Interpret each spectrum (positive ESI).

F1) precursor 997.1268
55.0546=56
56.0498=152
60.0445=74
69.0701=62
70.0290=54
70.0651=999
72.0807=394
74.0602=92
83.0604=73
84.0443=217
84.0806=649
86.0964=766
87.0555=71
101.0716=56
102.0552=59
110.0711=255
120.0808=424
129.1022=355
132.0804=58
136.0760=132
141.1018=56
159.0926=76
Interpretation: Small ions: 141.1018 C7H13N2O+, 132.0804 C9H10N+, 110.0711 C5H8N3+, 102.0552 C4H8NO2+, 87.0555 C3H7N2O+, 86.0964 C5H12N+, 84.0806 C5H10N+, 84.0443 C4H6NO+, 83.0604 C4H7N2+, 74.0602 C3H8NO+, 72.0807 C4H10N+, 70.0651 C4H8N+, 70.0290 C3H4NO+, 69.0701 C5H9+, 60.0445 C2H6NO+, 56.0498 C3H6N+, 55.0546 C4H7+. Often a marker: 110.0711 (histidine immonium), 86.0964 (leucine or isoleucine immonium), 84.0806 (lysine or pipecolate immonium); isomers are possible. Retention time: 312 s.

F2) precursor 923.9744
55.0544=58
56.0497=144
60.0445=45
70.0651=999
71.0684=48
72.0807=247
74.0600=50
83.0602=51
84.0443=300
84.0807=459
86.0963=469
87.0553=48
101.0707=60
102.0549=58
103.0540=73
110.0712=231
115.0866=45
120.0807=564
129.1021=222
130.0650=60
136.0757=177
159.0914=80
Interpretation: Small ions: 159.0914 C10H11N2+, 130.0650 C9H8N+, 110.0712 C5H8N3+, 103.0540 C8H7+, 102.0549 C4H8NO2+, 101.0707 C4H9N2O+, 86.0963 C5H12N+, 84.0807 C5H10N+, 84.0443 C4H6NO+, 83.0602 C4H7N2+, 74.0600 C3H8NO+, 72.0807 C4H10N+, 70.0651 C4H8N+, 56.0497 C3H6N+, 55.0544 C4H7+. Often a marker: 110.0712 (histidine immonium), 86.0963 (leucine or isoleucine immonium), 84.0807 (lysine or pipecolate immonium); isomers are possible. Retention time: 312 s.

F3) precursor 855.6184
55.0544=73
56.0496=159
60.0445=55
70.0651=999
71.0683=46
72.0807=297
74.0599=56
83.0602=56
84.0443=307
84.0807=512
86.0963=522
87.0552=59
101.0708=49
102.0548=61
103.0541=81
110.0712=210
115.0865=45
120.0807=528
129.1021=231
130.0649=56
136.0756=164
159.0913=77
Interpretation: Small ions: 159.0913 C10H11N2+, 130.0649 C9H8N+, 110.0712 C5H8N3+, 103.0541 C8H7+, 102.0548 C4H8NO2+, 87.0552 C3H7N2O+, 86.0963 C5H12N+, 84.0807 C5H10N+, 84.0443 C4H6NO+, 83.0602 C4H7N2+, 74.0599 C3H8NO+, 72.0807 C4H10N+, 70.0651 C4H8N+, 60.0445 C2H6NO+, 56.0496 C3H6N+, 55.0544 C4H7+. Often a marker: 110.0712 (histidine immonium), 86.0963 (leucine or isoleucine immonium), 84.0807 (lysine or pipecolate immonium); isomers are possible. Retention time: 312 s.

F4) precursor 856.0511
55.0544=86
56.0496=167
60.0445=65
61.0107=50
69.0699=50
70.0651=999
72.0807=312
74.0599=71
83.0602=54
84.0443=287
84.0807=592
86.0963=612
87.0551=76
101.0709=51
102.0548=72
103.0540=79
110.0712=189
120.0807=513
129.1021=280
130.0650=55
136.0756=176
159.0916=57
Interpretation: Small ions: 159.0916 C10H11N2+, 130.0650 C9H8N+, 110.0712 C5H8N3+, 103.0540 C8H7+, 102.0548 C4H8NO2+, 101.0709 C4H9N2O+, 87.0551 C3H7N2O+, 86.0963 C5H12N+, 84.0807 C5H10N+, 84.0443 C4H6NO+, 83.0602 C4H7N2+, 74.0599 C3H8NO+, 72.0807 C4H10N+, 70.0651 C4H8N+, 69.0699 C5H9+, 60.0445 C2H6NO+, 56.0496 C3H6N+, 55.0544 C4H7+. Often a marker: 110.0712 (histidine immonium), 86.0963 (leucine or isoleucine immonium), 84.0807 (lysine or pipecolate immonium); isomers are possible. Retention time: 312 s.

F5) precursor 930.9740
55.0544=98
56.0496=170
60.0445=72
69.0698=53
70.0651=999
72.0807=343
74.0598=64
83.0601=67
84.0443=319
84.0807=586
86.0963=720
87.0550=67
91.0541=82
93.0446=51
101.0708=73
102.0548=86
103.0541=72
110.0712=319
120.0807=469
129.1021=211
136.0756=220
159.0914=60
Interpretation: Small ions: 159.0914 C10H11N2+, 110.0712 C5H8N3+, 103.0541 C8H7+, 102.0548 C4H8NO2+, 101.0708 C4H9N2O+, 93.0446 C5H5N2+, 91.0541 C7H7+, 87.0550 C3H7N2O+, 86.0963 C5H12N+, 84.0807 C5H10N+, 84.0443 C4H6NO+, 83.0601 C4H7N2+, 74.0598 C3H8NO+, 72.0807 C4H10N+, 70.0651 C4H8N+, 69.0698 C5H9+, 60.0445 C2H6NO+, 56.0496 C3H6N+, 55.0544 C4H7+. Often a marker: 110.0712 (histidine immonium), 86.0963 (leucine or isoleucine immonium), 84.0807 (lysine or pipecolate immonium); isomers are possible. Retention time: 312 s.

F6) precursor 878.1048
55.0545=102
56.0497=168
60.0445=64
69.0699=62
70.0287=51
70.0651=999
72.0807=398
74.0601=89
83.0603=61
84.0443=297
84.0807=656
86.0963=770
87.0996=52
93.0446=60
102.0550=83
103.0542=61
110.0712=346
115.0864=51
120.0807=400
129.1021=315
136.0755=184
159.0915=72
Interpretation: Small ions: 159.0915 C10H11N2+, 115.0864 C5H11N2O+, 110.0712 C5H8N3+, 103.0542 C8H7+, 102.0550 C4H8NO2+, 93.0446 C5H5N2+, 86.0963 C5H12N+, 84.0807 C5H10N+, 84.0443 C4H6NO+, 83.0603 C4H7N2+, 74.0601 C3H8NO+, 72.0807 C4H10N+, 70.0651 C4H8N+, 70.0287 C3H4NO+, 69.0699 C5H9+, 60.0445 C2H6NO+, 56.0497 C3H6N+, 55.0545 C4H7+. Often a marker: 110.0712 (histidine immonium), 86.0963 (leucine or isoleucine immonium), 84.0807 (lysine or pipecolate immonium); isomers are possible. Retention time: 313 s.

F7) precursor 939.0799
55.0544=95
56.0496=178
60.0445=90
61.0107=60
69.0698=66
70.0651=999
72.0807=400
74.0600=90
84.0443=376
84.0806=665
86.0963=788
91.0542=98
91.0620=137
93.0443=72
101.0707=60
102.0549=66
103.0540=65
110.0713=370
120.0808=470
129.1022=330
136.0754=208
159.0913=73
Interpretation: Small ions: 159.0913 C10H11N2+, 110.0713 C5H8N3+, 103.0540 C8H7+, 102.0549 C4H8NO2+, 101.0707 C4H9N2O+, 93.0443 C5H5N2+, 91.0542 C7H7+, 86.0963 C5H12N+, 84.0806 C5H10N+, 84.0443 C4H6NO+, 74.0600 C3H8NO+, 72.0807 C4H10N+, 70.0651 C4H8N+, 69.0698 C5H9+, 60.0445 C2H6NO+, 56.0496 C3H6N+, 55.0544 C4H7+. Often a marker: 110.0713 (histidine immonium), 86.0963 (leucine or isoleucine immonium), 84.0806 (lysine or pipecolate immonium); isomers are possible. Retention time: 313 s.

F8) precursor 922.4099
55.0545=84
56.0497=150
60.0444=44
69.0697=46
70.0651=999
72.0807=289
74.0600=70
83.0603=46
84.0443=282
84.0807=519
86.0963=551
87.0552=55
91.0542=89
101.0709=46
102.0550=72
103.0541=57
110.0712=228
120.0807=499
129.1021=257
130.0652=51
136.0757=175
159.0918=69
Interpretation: Small ions: 159.0918 C10H11N2+, 130.0652 C9H8N+, 110.0712 C5H8N3+, 103.0541 C8H7+, 102.0550 C4H8NO2+, 91.0542 C7H7+, 87.0552 C3H7N2O+, 86.0963 C5H12N+, 84.0807 C5H10N+, 84.0443 C4H6NO+, 74.0600 C3H8NO+, 72.0807 C4H10N+, 70.0651 C4H8N+, 56.0497 C3H6N+, 55.0545 C4H7+. Often a marker: 110.0712 (histidine immonium), 86.0963 (leucine or isoleucine immonium), 84.0807 (lysine or pipecolate immonium); isomers are possible. Retention time: 313 s.

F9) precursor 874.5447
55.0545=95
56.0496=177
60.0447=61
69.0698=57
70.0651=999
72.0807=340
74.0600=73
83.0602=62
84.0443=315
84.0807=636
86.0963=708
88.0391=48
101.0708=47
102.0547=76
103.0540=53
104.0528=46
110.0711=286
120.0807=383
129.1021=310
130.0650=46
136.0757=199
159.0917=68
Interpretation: Small ions: 159.0917 C10H11N2+, 110.0711 C5H8N3+, 103.0540 C8H7+, 102.0547 C4H8NO2+, 86.0963 C5H12N+, 84.0807 C5H10N+, 84.0443 C4H6NO+, 83.0602 C4H7N2+, 74.0600 C3H8NO+, 72.0807 C4H10N+, 70.0651 C4H8N+, 69.0698 C5H9+, 60.0447 C2H6NO+, 56.0496 C3H6N+, 55.0545 C4H7+. Often a marker: 110.0711 (histidine immonium), 86.0963 (leucine or isoleucine immonium), 84.0807 (lysine or pipecolate immonium); isomers are possible. Retention time: 313 s.

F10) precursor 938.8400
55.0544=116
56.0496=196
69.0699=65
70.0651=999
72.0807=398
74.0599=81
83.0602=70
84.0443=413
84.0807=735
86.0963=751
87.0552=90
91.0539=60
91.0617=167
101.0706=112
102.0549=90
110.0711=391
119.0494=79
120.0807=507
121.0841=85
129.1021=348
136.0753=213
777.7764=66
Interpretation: Small ions: 110.0711 C5H8N3+, 102.0549 C4H8NO2+, 101.0706 C4H9N2O+, 91.0539 C7H7+, 87.0552 C3H7N2O+, 86.0963 C5H12N+, 84.0807 C5H10N+, 84.0443 C4H6NO+, 83.0602 C4H7N2+, 74.0599 C3H8NO+, 72.0807 C4H10N+, 70.0651 C4H8N+, 69.0699 C5H9+, 56.0496 C3H6N+, 55.0544 C4H7+. Often a marker: 110.0711 (histidine immonium), 86.0963 (leucine or isoleucine immonium), 84.0807 (lysine or pipecolate immonium); isomers are possible. Retention time: 313 s.

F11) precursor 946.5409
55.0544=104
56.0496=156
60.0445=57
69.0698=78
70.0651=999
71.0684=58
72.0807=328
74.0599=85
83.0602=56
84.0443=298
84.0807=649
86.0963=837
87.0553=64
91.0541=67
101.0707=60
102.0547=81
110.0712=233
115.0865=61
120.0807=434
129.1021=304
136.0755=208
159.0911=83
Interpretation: Small ions: 159.0911 C10H11N2+, 115.0865 C5H11N2O+, 110.0712 C5H8N3+, 102.0547 C4H8NO2+, 101.0707 C4H9N2O+, 91.0541 C7H7+, 87.0553 C3H7N2O+, 86.0963 C5H12N+, 84.0807 C5H10N+, 84.0443 C4H6NO+, 83.0602 C4H7N2+, 74.0599 C3H8NO+, 72.0807 C4H10N+, 70.0651 C4H8N+, 69.0698 C5H9+, 60.0445 C2H6NO+, 56.0496 C3H6N+, 55.0544 C4H7+. Often a marker: 110.0712 (histidine immonium), 86.0963 (leucine or isoleucine immonium), 84.0807 (lysine or pipecolate immonium); isomers are possible. Retention time: 314 s.

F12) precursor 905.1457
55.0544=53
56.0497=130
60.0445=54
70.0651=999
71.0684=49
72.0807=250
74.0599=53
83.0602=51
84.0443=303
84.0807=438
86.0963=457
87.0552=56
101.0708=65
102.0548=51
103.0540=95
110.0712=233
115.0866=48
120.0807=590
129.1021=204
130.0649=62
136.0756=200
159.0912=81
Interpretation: Small ions: 159.0912 C10H11N2+, 130.0649 C9H8N+, 110.0712 C5H8N3+, 103.0540 C8H7+, 102.0548 C4H8NO2+, 101.0708 C4H9N2O+, 87.0552 C3H7N2O+, 86.0963 C5H12N+, 84.0807 C5H10N+, 84.0443 C4H6NO+, 83.0602 C4H7N2+, 74.0599 C3H8NO+, 72.0807 C4H10N+, 70.0651 C4H8N+, 60.0445 C2H6NO+, 56.0497 C3H6N+, 55.0544 C4H7+. Often a marker: 110.0712 (histidine immonium), 86.0963 (leucine or isoleucine immonium), 84.0807 (lysine or pipecolate immonium); isomers are possible. Retention time: 314 s.

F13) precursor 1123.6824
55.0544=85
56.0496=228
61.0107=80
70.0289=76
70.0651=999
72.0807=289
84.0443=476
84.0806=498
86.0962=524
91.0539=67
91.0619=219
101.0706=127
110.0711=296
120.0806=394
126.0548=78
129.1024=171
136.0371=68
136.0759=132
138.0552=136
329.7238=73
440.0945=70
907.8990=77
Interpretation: Small ions: 138.0552 C7H8NO2+, 126.0548 C6H8NO2+, 110.0711 C5H8N3+, 101.0706 C4H9N2O+, 91.0539 C7H7+, 86.0962 C5H12N+, 84.0806 C5H10N+, 84.0443 C4H6NO+, 72.0807 C4H10N+, 70.0651 C4H8N+, 70.0289 C3H4NO+, 56.0496 C3H6N+, 55.0544 C4H7+. Often a marker: 110.0711 (histidine immonium), 86.0962 (leucine or isoleucine immonium), 84.0806 (lysine or pipecolate immonium); isomers are possible. Retention time: 314 s.

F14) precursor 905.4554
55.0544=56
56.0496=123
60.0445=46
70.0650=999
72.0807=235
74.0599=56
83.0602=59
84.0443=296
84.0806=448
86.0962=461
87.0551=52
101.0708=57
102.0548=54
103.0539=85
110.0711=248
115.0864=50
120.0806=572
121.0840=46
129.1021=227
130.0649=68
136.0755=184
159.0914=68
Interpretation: Small ions: 159.0914 C10H11N2+, 130.0649 C9H8N+, 115.0864 C5H11N2O+, 110.0711 C5H8N3+, 103.0539 C8H7+, 102.0548 C4H8NO2+, 101.0708 C4H9N2O+, 87.0551 C3H7N2O+, 86.0962 C5H12N+, 84.0806 C5H10N+, 84.0443 C4H6NO+, 83.0602 C4H7N2+, 74.0599 C3H8NO+, 72.0807 C4H10N+, 70.0650 C4H8N+, 56.0496 C3H6N+, 55.0544 C4H7+. Often a marker: 110.0711 (histidine immonium), 86.0962 (leucine or isoleucine immonium), 84.0806 (lysine or pipecolate immonium); isomers are possible. Retention time: 314 s.

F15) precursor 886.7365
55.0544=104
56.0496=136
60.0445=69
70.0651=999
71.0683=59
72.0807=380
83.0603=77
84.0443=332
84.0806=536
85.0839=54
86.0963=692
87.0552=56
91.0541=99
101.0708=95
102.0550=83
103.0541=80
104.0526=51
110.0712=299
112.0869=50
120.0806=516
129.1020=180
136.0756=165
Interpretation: Small ions: 112.0869 C5H10N3+, 110.0712 C5H8N3+, 103.0541 C8H7+, 102.0550 C4H8NO2+, 101.0708 C4H9N2O+, 91.0541 C7H7+, 87.0552 C3H7N2O+, 86.0963 C5H12N+, 84.0806 C5H10N+, 84.0443 C4H6NO+, 83.0603 C4H7N2+, 72.0807 C4H10N+, 70.0651 C4H8N+, 60.0445 C2H6NO+, 56.0496 C3H6N+, 55.0544 C4H7+. Often a marker: 110.0712 (histidine immonium), 86.0963 (leucine or isoleucine immonium), 84.0806 (lysine or pipecolate immonium); isomers are possible. Retention time: 314 s.

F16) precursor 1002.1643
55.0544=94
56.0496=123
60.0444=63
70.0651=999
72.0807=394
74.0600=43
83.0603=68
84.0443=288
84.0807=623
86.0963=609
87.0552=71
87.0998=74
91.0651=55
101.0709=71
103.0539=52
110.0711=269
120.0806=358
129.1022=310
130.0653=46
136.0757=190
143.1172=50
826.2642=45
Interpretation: Small ions: 110.0711 C5H8N3+, 103.0539 C8H7+, 101.0709 C4H9N2O+, 87.0552 C3H7N2O+, 86.0963 C5H12N+, 84.0807 C5H10N+, 84.0443 C4H6NO+, 83.0603 C4H7N2+, 72.0807 C4H10N+, 70.0651 C4H8N+, 60.0444 C2H6NO+, 56.0496 C3H6N+, 55.0544 C4H7+. Often a marker: 110.0711 (histidine immonium), 86.0963 (leucine or isoleucine immonium), 84.0807 (lysine or pipecolate immonium); isomers are possible. Retention time: 315 s.

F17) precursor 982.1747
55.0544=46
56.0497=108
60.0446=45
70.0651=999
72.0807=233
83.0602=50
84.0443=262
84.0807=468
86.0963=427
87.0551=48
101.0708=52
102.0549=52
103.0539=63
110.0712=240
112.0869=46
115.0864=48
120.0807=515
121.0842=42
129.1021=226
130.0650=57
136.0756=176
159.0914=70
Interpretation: Small ions: 159.0914 C10H11N2+, 130.0650 C9H8N+, 110.0712 C5H8N3+, 103.0539 C8H7+, 102.0549 C4H8NO2+, 101.0708 C4H9N2O+, 86.0963 C5H12N+, 84.0807 C5H10N+, 84.0443 C4H6NO+, 83.0602 C4H7N2+, 72.0807 C4H10N+, 70.0651 C4H8N+, 56.0497 C3H6N+. Often a marker: 110.0712 (histidine immonium), 86.0963 (leucine or isoleucine immonium), 84.0807 (lysine or pipecolate immonium); isomers are possible. Retention time: 315 s.

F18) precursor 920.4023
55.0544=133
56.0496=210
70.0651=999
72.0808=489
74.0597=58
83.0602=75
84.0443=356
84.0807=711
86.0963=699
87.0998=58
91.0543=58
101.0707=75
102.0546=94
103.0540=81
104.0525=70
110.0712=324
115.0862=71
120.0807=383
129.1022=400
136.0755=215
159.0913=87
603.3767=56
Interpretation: Small ions: 159.0913 C10H11N2+, 115.0862 C5H11N2O+, 110.0712 C5H8N3+, 103.0540 C8H7+, 102.0546 C4H8NO2+, 101.0707 C4H9N2O+, 91.0543 C7H7+, 86.0963 C5H12N+, 84.0807 C5H10N+, 84.0443 C4H6NO+, 83.0602 C4H7N2+, 74.0597 C3H8NO+, 72.0808 C4H10N+, 70.0651 C4H8N+, 56.0496 C3H6N+, 55.0544 C4H7+. Often a marker: 110.0712 (histidine immonium), 86.0963 (leucine or isoleucine immonium), 84.0807 (lysine or pipecolate immonium); isomers are possible. Retention time: 315 s.

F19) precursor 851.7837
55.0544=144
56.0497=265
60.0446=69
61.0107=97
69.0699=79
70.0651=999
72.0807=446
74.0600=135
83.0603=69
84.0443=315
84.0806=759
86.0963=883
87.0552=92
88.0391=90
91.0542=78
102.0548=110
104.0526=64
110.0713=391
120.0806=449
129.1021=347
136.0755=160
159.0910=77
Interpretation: Small ions: 159.0910 C10H11N2+, 110.0713 C5H8N3+, 102.0548 C4H8NO2+, 91.0542 C7H7+, 88.0391 C3H6NO2+, 87.0552 C3H7N2O+, 86.0963 C5H12N+, 84.0806 C5H10N+, 84.0443 C4H6NO+, 83.0603 C4H7N2+, 74.0600 C3H8NO+, 72.0807 C4H10N+, 70.0651 C4H8N+, 69.0699 C5H9+, 60.0446 C2H6NO+, 56.0497 C3H6N+, 55.0544 C4H7+. Often a marker: 110.0713 (histidine immonium), 86.0963 (leucine or isoleucine immonium), 84.0806 (lysine or pipecolate immonium); isomers are possible. Retention time: 315 s.

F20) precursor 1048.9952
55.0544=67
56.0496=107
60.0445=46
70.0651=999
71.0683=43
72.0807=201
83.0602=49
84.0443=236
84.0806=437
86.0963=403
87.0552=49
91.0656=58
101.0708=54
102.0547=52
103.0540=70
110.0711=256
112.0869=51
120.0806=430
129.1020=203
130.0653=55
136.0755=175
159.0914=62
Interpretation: Small ions: 159.0914 C10H11N2+, 130.0653 C9H8N+, 112.0869 C5H10N3+, 110.0711 C5H8N3+, 103.0540 C8H7+, 102.0547 C4H8NO2+, 101.0708 C4H9N2O+, 86.0963 C5H12N+, 84.0806 C5H10N+, 84.0443 C4H6NO+, 72.0807 C4H10N+, 70.0651 C4H8N+, 56.0496 C3H6N+, 55.0544 C4H7+. Often a marker: 110.0711 (histidine immonium), 86.0963 (leucine or isoleucine immonium), 84.0806 (lysine or pipecolate immonium); isomers are possible. Retention time: 316 s.

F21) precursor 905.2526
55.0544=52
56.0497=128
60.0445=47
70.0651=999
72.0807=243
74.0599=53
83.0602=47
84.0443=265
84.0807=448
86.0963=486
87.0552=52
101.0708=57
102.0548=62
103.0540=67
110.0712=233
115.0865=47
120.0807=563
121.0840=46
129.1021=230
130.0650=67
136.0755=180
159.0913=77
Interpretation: Small ions: 159.0913 C10H11N2+, 130.0650 C9H8N+, 110.0712 C5H8N3+, 103.0540 C8H7+, 102.0548 C4H8NO2+, 101.0708 C4H9N2O+, 87.0552 C3H7N2O+, 86.0963 C5H12N+, 84.0807 C5H10N+, 84.0443 C4H6NO+, 74.0599 C3H8NO+, 72.0807 C4H10N+, 70.0651 C4H8N+, 56.0497 C3H6N+, 55.0544 C4H7+. Often a marker: 110.0712 (histidine immonium), 86.0963 (leucine or isoleucine immonium), 84.0807 (lysine or pipecolate immonium); isomers are possible. Retention time: 316 s.

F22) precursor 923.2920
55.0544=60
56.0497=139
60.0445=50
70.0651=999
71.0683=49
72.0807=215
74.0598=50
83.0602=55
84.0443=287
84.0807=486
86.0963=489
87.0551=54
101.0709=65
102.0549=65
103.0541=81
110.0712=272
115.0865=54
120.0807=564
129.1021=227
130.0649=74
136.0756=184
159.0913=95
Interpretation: Small ions: 159.0913 C10H11N2+, 130.0649 C9H8N+, 115.0865 C5H11N2O+, 110.0712 C5H8N3+, 103.0541 C8H7+, 102.0549 C4H8NO2+, 101.0709 C4H9N2O+, 87.0551 C3H7N2O+, 86.0963 C5H12N+, 84.0807 C5H10N+, 84.0443 C4H6NO+, 83.0602 C4H7N2+, 74.0598 C3H8NO+, 72.0807 C4H10N+, 70.0651 C4H8N+, 60.0445 C2H6NO+, 56.0497 C3H6N+, 55.0544 C4H7+. Often a marker: 110.0712 (histidine immonium), 86.0963 (leucine or isoleucine immonium), 84.0807 (lysine or pipecolate immonium); isomers are possible. Retention time: 316 s.

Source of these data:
Source: Mus musculus
Instrument: Q Exactive
Preparation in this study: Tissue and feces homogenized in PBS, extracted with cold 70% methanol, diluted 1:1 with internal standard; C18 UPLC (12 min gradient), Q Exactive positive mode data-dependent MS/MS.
Genotype: Baat knockout
Material: feces
Extract: 70% methanol
Project: BAAT knockout mouse metabolome
Repository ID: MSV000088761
